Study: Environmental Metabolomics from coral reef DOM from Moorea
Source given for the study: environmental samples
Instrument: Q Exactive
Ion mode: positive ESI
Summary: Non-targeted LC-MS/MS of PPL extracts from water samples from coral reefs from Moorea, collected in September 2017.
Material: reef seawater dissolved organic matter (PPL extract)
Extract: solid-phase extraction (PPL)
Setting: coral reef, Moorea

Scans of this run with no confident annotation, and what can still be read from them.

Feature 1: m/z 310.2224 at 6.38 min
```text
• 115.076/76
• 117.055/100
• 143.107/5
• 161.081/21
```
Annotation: Ion formula probably C14H32NO6+. Another ion of the same compound would help confirm this.
Fragment ions: 161.081 C7H13O4+; 143.107 C8H15O2+; 117.055 C5H9O3+; 115.076 C6H11O2+

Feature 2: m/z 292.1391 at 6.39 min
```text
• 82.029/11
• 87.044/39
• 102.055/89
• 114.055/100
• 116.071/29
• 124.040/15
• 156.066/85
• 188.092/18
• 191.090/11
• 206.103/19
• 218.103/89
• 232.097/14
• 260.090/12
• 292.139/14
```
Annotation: Likely formula C12H21NO7 ([M+H]+, ion C12H22NO7+).
Fragment ions: 292.139 C12H22NO7+ precursor; 260.090 C11H16O7+•; 218.103 C9H16NO5+ loss of C3H6O2; 206.103 C8H16NO5+ loss of C4H6O2; 188.092 C8H14NO4+; 156.066 C7H10NO3+; 124.040 C6H6NO2+; 116.071 C5H10NO2+; 114.055 C5H8NO2+; 102.055 C4H8NO2+; 87.044 C4H7O2+; 82.029 C4H4NO+

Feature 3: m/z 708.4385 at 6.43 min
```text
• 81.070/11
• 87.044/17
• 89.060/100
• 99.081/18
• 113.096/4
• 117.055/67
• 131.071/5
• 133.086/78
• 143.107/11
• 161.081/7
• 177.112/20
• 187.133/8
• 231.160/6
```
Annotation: Ion formula probably C31H66NO16+.
Fragment ions: 231.160 C12H23O4+; 187.133 C10H19O3+; 177.112 C8H17O4+; 161.081 C7H13O4+; 143.107 C8H15O2+; 133.086 C6H13O3+; 131.071 C6H11O3+; 117.055 C5H9O3+; 113.096 C7H13O+; 99.081 C6H11O+; 89.060 C4H9O2+; 87.044 C4H7O2+; 81.070 C6H9+

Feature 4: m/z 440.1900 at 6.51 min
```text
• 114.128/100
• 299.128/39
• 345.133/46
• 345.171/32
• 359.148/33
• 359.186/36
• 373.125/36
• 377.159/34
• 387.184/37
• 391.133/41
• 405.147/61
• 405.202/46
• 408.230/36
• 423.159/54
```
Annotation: Low-mass fragments fit 114.128 C7H16N+.

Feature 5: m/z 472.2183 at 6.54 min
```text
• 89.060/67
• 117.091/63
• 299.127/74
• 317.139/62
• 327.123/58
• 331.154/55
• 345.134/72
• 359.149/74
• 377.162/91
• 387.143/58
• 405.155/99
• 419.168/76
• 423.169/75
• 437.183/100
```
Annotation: Composition C22H34NO10+; not identified further.
Fragment ions: 405.155 C21H25O8+ loss of CH9NO2; 359.149 C20H23O6+; 345.134 C19H21O6+; 331.154 C19H23O5+; 327.123 C19H19O5+; 117.091 C6H13O2+; 89.060 C4H9O2+

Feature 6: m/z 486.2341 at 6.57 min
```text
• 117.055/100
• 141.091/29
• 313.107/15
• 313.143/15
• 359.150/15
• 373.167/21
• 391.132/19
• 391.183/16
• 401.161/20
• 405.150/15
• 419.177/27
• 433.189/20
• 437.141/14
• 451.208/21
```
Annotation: Likely formula C23H32O10 ([M+NH4]+, ion C23H36NO10+).

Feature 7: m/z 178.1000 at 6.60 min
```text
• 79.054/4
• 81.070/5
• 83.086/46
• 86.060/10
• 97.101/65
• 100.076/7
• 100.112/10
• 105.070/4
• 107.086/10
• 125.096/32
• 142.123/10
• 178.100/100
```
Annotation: [M+H]+ of C8H16ClNO; best candidate, uncertain: 8-chlorooctanamide, NC(=O)CCCCCCCCl.
Ranked candidates for C8H16ClNO [M+H]+: 8-chlorooctanamide, NC(=O)CCCCCCCCl (0.64); other (0.36)
Fragment ions: 178.100 C8H17ClNO+ precursor; 142.123 C8H16NO+ loss of HCl; 100.112 C6H14N+ loss of C2H3ClO; 100.076 C5H10NO+ loss of C3H7Cl; 97.101 C7H13+ loss of CH4ClNO; 86.060 C4H8NO+ loss of C4H9Cl; 83.086 C6H11+ loss of C2H6ClNO; 81.070 C6H9+ loss of C2H8ClNO; 79.054 C6H7+ loss of C2H10ClNO

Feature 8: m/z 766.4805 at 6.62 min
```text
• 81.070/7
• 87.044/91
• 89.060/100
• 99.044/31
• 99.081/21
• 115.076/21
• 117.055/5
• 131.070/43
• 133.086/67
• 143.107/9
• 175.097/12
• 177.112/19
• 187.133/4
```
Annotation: Likely formula C34H68O17 ([M+NH4]+, ion C34H72NO17+).
Fragment ions: 187.133 C10H19O3+; 177.112 C8H17O4+; 175.097 C8H15O4+; 143.107 C8H15O2+; 133.086 C6H13O3+; 131.070 C6H11O3+; 117.055 C5H9O3+; 115.076 C6H11O2+; 99.081 C6H11O+; 99.044 C5H7O2+; 89.060 C4H9O2+; 87.044 C4H7O2+; 81.070 C6H9+

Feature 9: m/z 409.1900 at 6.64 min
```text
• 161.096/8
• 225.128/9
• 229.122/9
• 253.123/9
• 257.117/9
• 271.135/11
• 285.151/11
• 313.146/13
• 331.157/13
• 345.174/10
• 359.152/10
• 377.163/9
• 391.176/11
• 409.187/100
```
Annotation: Reads as calcium adduct ion (CaC17H36NO5Cl+).

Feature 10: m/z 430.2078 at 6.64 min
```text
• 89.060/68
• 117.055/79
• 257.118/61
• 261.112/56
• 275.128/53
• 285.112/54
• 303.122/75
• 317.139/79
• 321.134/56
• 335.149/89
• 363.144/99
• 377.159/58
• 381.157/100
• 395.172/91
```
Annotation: Likely formula C20H28O9 ([M+NH4]+, ion C20H32NO9+).
Fragment ions: 395.172 C20H27O8+ loss of H2O + NH3; 377.159 C20H25O7+ loss of 2 H2O + NH3; 363.144 C19H23O7+ loss of CH9NO2; 335.149 C18H23O6+ loss of C2H9NO3; 321.134 C17H21O6+; 317.139 C18H21O5+; 303.122 C17H19O5+; 285.112 C17H17O4+; 117.055 C5H9O3+; 89.060 C4H9O2+

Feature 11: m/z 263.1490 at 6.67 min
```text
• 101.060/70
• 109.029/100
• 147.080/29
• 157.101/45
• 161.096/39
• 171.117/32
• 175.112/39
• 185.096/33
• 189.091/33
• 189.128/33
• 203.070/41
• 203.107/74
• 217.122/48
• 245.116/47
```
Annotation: Likely formula C12H22O6 ([M+H]+, ion C12H23O6+). This scan alone may not settle the call.
Fragment ions: 161.096 C11H13O+; 147.080 C10H11O+; 109.029 C6H5O2+; 101.060 C5H9O2+

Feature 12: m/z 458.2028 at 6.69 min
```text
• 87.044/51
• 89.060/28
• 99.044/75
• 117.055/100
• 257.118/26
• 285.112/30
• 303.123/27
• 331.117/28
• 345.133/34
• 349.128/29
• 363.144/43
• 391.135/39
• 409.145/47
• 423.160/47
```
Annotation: Likely formula C21H28O10 ([M+NH4]+, ion C21H32NO10+).
Fragment ions: 363.144 C19H23O7+ loss of C2H9NO3; 349.128 C18H21O7+; 345.133 C19H21O6+; 331.117 C18H19O6+; 117.055 C5H9O3+; 99.044 C5H7O2+; 89.060 C4H9O2+; 87.044 C4H7O2+

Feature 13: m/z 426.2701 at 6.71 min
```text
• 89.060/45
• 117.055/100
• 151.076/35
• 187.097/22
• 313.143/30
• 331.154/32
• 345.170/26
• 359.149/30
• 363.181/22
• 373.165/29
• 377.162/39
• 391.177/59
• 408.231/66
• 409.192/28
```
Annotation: Ion formula probably C19H40NO9+. Another ion of the same compound would help confirm this. Some main peaks are unassigned, so the spectrum may be mixed.

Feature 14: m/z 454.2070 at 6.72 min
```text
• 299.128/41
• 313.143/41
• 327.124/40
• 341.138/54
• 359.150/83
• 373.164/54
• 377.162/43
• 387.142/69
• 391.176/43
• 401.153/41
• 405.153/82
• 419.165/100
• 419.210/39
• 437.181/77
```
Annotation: Composition C22H32NO9+; not identified further.
Fragment ions: 437.181 C22H29O9+ loss of NH3; 391.176 C21H27O7+ loss of CH5NO2; 373.164 C21H25O6+ loss of CH7NO3; 359.150 C20H23O6+ loss of C2H9NO3; 341.138 C20H21O5+; 327.124 C19H19O5+; 313.143 C19H21O4+

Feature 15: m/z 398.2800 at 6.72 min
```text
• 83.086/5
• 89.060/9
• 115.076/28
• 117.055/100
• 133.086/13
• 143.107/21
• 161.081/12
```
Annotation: Low-mass fragments fit 161.081 C7H13O4+, 143.107 C8H15O2+, 133.086 C6H13O3+, 117.055 C5H9O3+, 115.076 C6H11O2+, 89.060 C4H9O2+.

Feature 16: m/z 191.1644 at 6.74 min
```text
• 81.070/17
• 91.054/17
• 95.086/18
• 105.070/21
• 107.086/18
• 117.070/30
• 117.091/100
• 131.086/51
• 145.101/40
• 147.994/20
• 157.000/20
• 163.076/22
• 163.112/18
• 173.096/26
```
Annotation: Likely formula C10H22O3 ([M+H]+, ion C10H23O3+).

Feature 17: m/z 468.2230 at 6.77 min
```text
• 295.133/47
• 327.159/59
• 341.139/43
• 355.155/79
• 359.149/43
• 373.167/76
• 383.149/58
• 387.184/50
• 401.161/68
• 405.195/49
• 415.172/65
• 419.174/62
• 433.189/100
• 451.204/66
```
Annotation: Likely formula C23H30O9 ([M+NH4]+, ion C23H34NO9+).
Fragment ions: 401.161 C22H25O7+ loss of CH9NO2; 383.149 C22H23O6+ loss of CH11NO3; 359.149 C20H23O6+; 355.155 C21H23O5+; 341.139 C20H21O5+; 327.159 C20H23O4+

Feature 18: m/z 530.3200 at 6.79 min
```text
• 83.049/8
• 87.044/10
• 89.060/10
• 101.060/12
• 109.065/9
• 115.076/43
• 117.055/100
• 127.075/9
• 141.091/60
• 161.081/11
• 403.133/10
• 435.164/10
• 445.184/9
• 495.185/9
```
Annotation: Low-mass fragments fit 161.081 C7H13O4+, 141.091 C8H13O2+, 127.075 C7H11O2+, 117.055 C5H9O3+, 115.076 C6H11O2+, 109.065 C7H9O+, 101.060 C5H9O2+, 89.060 C4H9O2+, 87.044 C4H7O2+, 83.049 C5H7O+.

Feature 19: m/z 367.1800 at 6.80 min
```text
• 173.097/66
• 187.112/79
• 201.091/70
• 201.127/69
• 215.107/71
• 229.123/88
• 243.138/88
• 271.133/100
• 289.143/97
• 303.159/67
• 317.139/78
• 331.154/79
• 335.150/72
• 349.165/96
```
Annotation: Reads as calcium adduct ion (CaC18H31O5+).

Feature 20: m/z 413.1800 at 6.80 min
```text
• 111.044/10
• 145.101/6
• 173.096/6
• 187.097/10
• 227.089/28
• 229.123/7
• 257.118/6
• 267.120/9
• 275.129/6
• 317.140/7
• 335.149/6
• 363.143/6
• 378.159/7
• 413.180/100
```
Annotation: Likely formula C18H30O9 ([M+Na]+, ion C18H30NaO9+). This scan alone may not settle the call.
Fragment ions: 413.180 C18H30NaO9+ precursor; 335.149 C18H23O6+ loss of H7NaO3; 275.129 C16H19O4+; 267.120 C12H20NaO5+; 257.118 C16H17O3+; 229.123 C15H17O2+; 227.089 C9H16NaO5+; 187.097 C9H15O4+; 173.096 C12H13O+; 145.101 C11H13+; 111.044 C6H7O2+

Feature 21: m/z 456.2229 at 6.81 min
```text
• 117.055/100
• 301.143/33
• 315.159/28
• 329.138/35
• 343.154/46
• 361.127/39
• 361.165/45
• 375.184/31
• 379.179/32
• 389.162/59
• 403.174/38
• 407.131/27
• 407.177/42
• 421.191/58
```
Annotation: Composition C22H34NO9+; not identified further. This scan alone may not settle the call.

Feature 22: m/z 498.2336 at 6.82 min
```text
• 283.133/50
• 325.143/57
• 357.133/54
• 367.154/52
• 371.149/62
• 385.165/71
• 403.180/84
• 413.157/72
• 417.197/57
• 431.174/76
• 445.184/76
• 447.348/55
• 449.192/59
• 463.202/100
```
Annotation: Likely formula C24H32O10 ([M+NH4]+, ion C24H36NO10+).

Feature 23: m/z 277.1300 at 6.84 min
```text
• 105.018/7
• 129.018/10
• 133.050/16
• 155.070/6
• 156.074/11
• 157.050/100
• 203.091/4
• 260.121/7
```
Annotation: Low-mass fragments fit 157.050 C7H9O4+, 155.070 C8H11O3+, 133.050 C5H9O4+, 129.018 C5H5O4+, 105.018 C3H5O4+.

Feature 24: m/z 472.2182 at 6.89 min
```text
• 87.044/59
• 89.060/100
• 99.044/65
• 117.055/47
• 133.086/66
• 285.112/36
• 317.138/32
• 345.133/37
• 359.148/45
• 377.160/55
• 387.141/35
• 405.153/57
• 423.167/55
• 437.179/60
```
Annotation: Likely formula C22H30O10 ([M+NH4]+, ion C22H34NO10+).
Fragment ions: 405.153 C21H25O8+ loss of CH9NO2; 377.160 C20H25O7+ loss of C2H9NO3; 359.148 C20H23O6+; 345.133 C19H21O6+; 133.086 C6H13O3+; 117.055 C5H9O3+; 99.044 C5H7O2+; 89.060 C4H9O2+; 87.044 C4H7O2+

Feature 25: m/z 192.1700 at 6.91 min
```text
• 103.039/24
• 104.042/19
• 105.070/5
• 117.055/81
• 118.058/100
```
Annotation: No confident match or formula.

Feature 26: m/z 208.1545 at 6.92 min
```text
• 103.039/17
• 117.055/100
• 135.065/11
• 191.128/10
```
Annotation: Likely formula C9H18O4 ([M+NH4]+, ion C9H22NO4+). Some main peaks are unassigned, so the spectrum may be mixed.

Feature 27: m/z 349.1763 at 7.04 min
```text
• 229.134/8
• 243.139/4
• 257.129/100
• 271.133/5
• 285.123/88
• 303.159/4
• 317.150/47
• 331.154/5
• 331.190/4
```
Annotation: Likely formula C18H24N2O5 ([M+H]+, ion C18H25N2O5+).
Fragment ions: 317.150 C17H21N2O4+ loss of CH4O; 285.123 C16H17N2O3+ loss of C2H8O2; 271.133 C17H19O3+ loss of CH6N2O2; 257.129 C15H17N2O2+ loss of C3H8O3; 243.139 C16H19O2+; 229.134 C14H17N2O+

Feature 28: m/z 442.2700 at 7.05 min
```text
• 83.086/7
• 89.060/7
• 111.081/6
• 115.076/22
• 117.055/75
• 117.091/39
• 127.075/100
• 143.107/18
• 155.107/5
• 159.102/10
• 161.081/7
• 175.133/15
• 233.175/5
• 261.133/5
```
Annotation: Low-mass fragments fit 161.081 C7H13O4+, 159.102 C8H15O3+, 155.107 C9H15O2+, 143.107 C8H15O2+, 127.075 C7H11O2+, 117.091 C6H13O2+, 117.055 C5H9O3+, 115.076 C6H11O2+, 111.081 C7H11O+, 89.060 C4H9O2+, 83.086 C6H11+.

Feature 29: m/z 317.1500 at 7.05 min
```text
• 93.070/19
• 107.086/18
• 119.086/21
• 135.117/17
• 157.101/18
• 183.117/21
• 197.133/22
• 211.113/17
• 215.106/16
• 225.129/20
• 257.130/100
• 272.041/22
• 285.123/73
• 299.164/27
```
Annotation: Likely formula C17H20N2O4 ([M+H]+, ion C17H21N2O4+). This scan alone may not settle the call.
Fragment ions: 285.123 C16H17N2O3+ loss of CH4O; 215.106 C14H15O2+; 197.133 C15H17+; 183.117 C14H15+; 157.101 C12H13+; 135.117 C10H15+; 119.086 C9H11+; 107.086 C8H11+; 93.070 C7H9+
